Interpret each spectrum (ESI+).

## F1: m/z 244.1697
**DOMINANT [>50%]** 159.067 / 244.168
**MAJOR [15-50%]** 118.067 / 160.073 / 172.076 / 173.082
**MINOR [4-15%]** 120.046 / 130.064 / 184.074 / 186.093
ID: [M+H]+ of C16H21NO; a weak lead is HHQ, CCCCCCCc1cc(=O)c2ccccc2[nH]1 or something close to it. Class: Quinolines and derivatives. (p = 0.58). Eluted at 5.4 min.
Annotated peaks: 130.064 C9H8N+ | 159.067 C10H9NO+• | 172.076 C11H10NO+ | 186.093 C12H12NO+ | 244.168 precursor
Candidates for C16H21NO [M+H]+, with the chance of each: 2-(5-methylhexyl)-1H-quinolin-4-one, CC(C)CCCCc1cc(=O)c2ccccc2[nH]1 19% | HHQ, CCCCCCCc1cc(=O)c2ccccc2[nH]1 13% | something else 68%

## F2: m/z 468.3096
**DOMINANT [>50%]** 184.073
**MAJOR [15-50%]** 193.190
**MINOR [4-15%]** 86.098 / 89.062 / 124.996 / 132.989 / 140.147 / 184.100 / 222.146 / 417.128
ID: Ion formula probably C22H47NO7P+. Eluted at 6.1 min.

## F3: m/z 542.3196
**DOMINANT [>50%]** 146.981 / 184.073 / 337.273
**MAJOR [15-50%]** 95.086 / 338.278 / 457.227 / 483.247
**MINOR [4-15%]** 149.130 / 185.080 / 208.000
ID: Ion formula probably C26H50NNaO7P+. Class: Glycerophospholipids. (p = 0.60). Eluted at 6.4 min.
Annotated peaks: 95.086 C7H11+ | 146.981 C2H5NaO4P+ | 483.247 C23H41NaO7P+

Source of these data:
Source: Homo sapiens
MS platform: maXis
Method: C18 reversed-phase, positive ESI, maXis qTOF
Material: sputum
Study: Cross Sectional CF Sputum Samples
